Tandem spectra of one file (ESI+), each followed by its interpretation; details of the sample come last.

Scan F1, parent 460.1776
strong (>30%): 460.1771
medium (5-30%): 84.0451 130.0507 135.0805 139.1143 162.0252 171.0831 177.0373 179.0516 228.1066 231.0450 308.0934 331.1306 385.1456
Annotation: Losses from the precursor: C2H5NO2 to 385.1456. Fragments with one fitting formula: 130.0507 C5H8NO3+, 84.0451 C4H6NO+. No formula scored well. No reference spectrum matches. Observed at 125 s.

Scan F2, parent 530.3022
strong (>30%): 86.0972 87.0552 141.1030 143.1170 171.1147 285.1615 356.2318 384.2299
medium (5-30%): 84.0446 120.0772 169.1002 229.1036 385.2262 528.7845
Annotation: Fragments with one fitting formula: 87.0552 C3H7N2O+, 86.0972 C5H12N+. No formula scored well. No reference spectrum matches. Observed at 126 s.

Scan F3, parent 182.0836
strong (>30%): 136.0775 [C8H10NO+ loss of CH2O2] 154.0869 [C8H12NO2+ loss of CO]
medium (5-30%): 111.0494 118.0663 [C8H8N+ loss of CH2O2 + H2O] 119.0804 135.0490 142.9657 155.0944 157.9781 159.9699 182.0813 [precursor]
weak (<5%): 109.0294 [C6H5O2+ loss of C3H7NO] 141.1377 143.0374
Annotation: C9H12NO3+; most likely C9H11NO3 as [M+H]+. No structure assigned. This scan alone may not settle the call. Observed at 127 s.

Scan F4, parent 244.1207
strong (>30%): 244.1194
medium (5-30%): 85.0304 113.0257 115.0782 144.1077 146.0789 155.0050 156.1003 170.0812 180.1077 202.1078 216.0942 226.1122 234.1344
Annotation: Ion formula probably C11H18NO5+. This scan alone may not settle the call. Observed at 128 s.

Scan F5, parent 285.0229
strong (>30%): 156.0129 [C6H6NO2S+] 285.0226 [precursor]
medium (5-30%): 92.0503 [C6H6N+] 108.0451 [C6H6NO+] 157.0164
weak (<5%): 130.0184 158.0097
Annotation: Tentatively Sulfachloropyridazine, Nc1ccc(S(=O)(=O)Nc2ccc(Cl)nn2)cc1 (C10H9ClN4O2S, [M+H]+). Likely class: Benzene and substituted derivatives. Observed at 129 s.
Chance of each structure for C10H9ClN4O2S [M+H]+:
  Sulfachloropyridazine, Nc1ccc(S(=O)(=O)Nc2ccc(Cl)nn2)cc1: 0.65
  Sulfaclozine, Nc1ccc(S(=O)(=O)Nc2cncc(Cl)n2)cc1: 0.04
  other: 0.31

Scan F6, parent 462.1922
strong (>30%): 177.0349 462.1908 [precursor]
medium (5-30%): 76.0224 [C2H6NS+] 84.0444 [C4H6NO+] 130.0515 [C5H8NO3+] 131.0482 [C7H5N3+•] 145.0644 [C8H7N3+•] 162.0252 [C8H6N2S+•] 178.0335 [C9H8NOS+] 179.0478 [C8H7N2O3+] 179.1139 230.1248 333.1556 387.1573
Annotation: C19H32N3O8S+; most likely C19H31N3O8S as [M+H]+. No structure assigned. Likely class: Carboxylic acids and derivatives. Observed at 132 s.

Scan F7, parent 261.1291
strong (>30%): 261.1295 [precursor]
medium (5-30%): 100.1121 [C6H14N+] 158.1023 [C8H16NS+] 244.0983
weak (<5%): 84.0449 [C4H6NO+] 85.0142 101.1158 112.0380 112.1126 [C7H14N+] 115.0582 [C6H11S+] 116.0170 [C4H6NOS+] 130.0550 162.0256 245.1040
Annotation: Tentatively 2-[(2-pentyl-1,3-thiazolidine-4-carbonyl)amino]acetic acid, CCCCCC1NC(C(=O)NCC(=O)O)CS1 or a related isomer (C11H20N2O3S, [M+H]+). Observed at 134 s.
Chance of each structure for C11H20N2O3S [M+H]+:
  2-[(2-pentyl-1,3-thiazolidine-4-carbonyl)amino]acetic acid, CCCCCC1NC(C(=O)NCC(=O)O)CS1: 0.47
  other: 0.53

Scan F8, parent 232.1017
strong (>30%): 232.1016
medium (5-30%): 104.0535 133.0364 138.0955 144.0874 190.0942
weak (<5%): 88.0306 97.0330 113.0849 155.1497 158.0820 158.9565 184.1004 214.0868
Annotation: Ion formula probably C10H18NO3S+. This scan alone may not settle the call. Observed at 138 s.

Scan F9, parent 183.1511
strong (>30%): 156.1404 [C9H18NO+ loss of HCN] 159.9715 183.1507 [precursor]
medium (5-30%): 81.0698 [C6H9+] 100.0734 113.9659 120.9129 124.0548 137.0551 157.1438 160.9781 177.9812
weak (<5%): 95.0191 177.9561
Annotation: C10H19N2O+; most likely C10H18N2O as [M+H]+. No structure assigned. This scan alone may not settle the call. Observed at 145 s.

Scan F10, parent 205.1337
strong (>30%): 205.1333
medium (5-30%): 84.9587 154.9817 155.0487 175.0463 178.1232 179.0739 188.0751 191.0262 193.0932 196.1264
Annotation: Ion formula probably C10H18N2NaO+. Another ion of the same compound would help confirm this. Observed at 145 s.

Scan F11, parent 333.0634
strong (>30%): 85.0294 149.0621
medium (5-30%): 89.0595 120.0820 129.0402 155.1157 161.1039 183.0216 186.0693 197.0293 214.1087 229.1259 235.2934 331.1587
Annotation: Composition C12H14N4NaO4S+; not identified further. Another ion of the same compound would help confirm this. Observed at 146 s.

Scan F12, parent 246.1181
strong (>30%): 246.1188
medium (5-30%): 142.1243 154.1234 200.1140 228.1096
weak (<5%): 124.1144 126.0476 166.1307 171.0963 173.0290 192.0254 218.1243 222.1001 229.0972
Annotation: Losses from the precursor: H2O to 228.1096, CO to 218.1243, CH2O2 to 200.1140. No formula scored well. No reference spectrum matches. Observed at 150 s.

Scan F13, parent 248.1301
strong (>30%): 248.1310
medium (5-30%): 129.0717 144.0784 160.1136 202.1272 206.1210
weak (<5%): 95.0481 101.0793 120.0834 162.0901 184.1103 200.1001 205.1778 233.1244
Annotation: C14H18NO3+; most likely C14H17NO3 as [M+H]+. No structure assigned. Observed at 153 s.

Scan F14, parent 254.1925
strong (>30%): 254.1916 [precursor]
medium (5-30%): 224.1446 [C16H18N+ loss of C2H6]
weak (<5%): 179.0379 179.1076 180.0706 209.1230 217.0620 223.0604 223.2061 225.1530 [C16H19N+•] 226.1083 226.1545 238.0732 250.1193
Annotation: Ion formula probably C18H24N+. Observed at 154 s.

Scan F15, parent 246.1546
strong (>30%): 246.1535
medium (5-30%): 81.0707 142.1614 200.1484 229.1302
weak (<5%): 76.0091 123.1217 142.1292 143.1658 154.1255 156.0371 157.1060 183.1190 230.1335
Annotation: Ion formula probably C12H24NO2S+. This scan alone may not settle the call. Observed at 161 s.

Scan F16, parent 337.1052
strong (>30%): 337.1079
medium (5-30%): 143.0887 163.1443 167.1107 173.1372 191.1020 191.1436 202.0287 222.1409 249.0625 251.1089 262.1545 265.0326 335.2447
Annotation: Composition C18H18NaO5+; not identified further. Another ion of the same compound would help confirm this. Observed at 167 s.

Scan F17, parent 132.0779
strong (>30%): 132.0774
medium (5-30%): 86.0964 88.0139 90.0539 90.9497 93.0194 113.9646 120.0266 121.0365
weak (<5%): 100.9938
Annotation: Ion formula probably C4H10N3O2+. This scan alone may not settle the call. Observed at 170 s.

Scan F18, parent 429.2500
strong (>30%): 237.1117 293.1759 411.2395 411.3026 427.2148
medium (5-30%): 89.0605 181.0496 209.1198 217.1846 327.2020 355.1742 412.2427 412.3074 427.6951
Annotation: Composition C22H37O8+; not identified further. This scan alone may not settle the call. Observed at 172 s.

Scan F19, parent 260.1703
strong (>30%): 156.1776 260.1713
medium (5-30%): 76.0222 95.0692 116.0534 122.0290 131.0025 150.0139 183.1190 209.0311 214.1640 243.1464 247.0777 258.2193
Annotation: Ion formula probably C13H26NO2S+. This scan alone may not settle the call. Observed at 173 s.

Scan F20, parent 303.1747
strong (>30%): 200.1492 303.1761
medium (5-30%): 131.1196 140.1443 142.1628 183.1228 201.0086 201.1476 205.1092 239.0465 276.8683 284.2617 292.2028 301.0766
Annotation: Fragments with one fitting formula: 140.1443 C9H18N+, 131.1196 C6H15N2O+. No formula scored well. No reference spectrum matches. Observed at 176 s.

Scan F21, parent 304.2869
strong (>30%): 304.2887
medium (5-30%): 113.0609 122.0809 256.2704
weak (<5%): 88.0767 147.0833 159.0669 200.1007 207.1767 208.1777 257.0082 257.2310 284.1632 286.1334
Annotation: Ion formula probably C17H38NO3+. Observed at 182 s.

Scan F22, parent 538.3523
strong (>30%): 184.0754 [C5H15NO4P+] 520.3373 538.3536 [precursor]
medium (5-30%): 104.1087 [C5H14NO+] 125.0003 [C2H6O4P+] 185.0771 264.2672 319.2864 [C18H39O4+] 443.2677 456.3621 461.3151 520.2139 521.3477 522.3431
Annotation: A weak lead: LPC 18:1;O, C26H52NO8P, [M+H]+. Observed at 186 s.

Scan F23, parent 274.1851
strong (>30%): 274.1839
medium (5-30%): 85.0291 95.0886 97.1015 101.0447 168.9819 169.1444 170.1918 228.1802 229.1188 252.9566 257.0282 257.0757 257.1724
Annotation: Ion formula probably C14H28NO2S+. Observed at 187 s.

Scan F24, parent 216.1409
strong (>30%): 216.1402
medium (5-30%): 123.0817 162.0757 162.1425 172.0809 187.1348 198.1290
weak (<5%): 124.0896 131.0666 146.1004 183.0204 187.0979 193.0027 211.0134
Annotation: Ion formula probably C14H18NO+. This scan alone may not settle the call. Observed at 189 s.

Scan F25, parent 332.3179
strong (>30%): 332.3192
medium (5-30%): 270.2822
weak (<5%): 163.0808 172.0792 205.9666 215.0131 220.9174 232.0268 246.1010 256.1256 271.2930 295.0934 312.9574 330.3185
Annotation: Ion formula probably C19H42NO3+. Observed at 192 s.

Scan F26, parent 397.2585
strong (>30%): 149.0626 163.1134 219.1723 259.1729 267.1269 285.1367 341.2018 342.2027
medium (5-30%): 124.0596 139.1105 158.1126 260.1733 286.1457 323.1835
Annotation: Composition C22H37O6+; not identified further. This scan alone may not settle the call. Much of the strong signal is not assigned to this ion. Observed at 194 s.

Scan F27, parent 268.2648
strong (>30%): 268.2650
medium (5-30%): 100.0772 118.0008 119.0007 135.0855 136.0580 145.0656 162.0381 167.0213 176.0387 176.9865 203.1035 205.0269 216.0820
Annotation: Composition C17H34NO+; not identified further. Another ion of the same compound would help confirm this. Observed at 195 s.

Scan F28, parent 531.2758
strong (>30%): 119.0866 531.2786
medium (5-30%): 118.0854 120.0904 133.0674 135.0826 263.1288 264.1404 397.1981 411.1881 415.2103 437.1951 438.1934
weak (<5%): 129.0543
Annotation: Fragments with one fitting formula: 135.0826 C9H11O+, 119.0866 C9H11+. No formula scored well. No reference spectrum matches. Observed at 203 s.

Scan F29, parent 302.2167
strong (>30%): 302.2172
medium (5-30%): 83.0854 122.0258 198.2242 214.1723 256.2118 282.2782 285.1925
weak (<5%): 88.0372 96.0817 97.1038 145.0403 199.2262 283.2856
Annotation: Ion formula probably C16H32NO2S+. This scan alone may not settle the call. Observed at 221 s.

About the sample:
Source: Mus musculus
Mass spectrometer: maXis
Preparation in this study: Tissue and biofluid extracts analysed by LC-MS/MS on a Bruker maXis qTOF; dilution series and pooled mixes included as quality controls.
Material: brain
Treatment: poly I:C, Streptococcus
Title: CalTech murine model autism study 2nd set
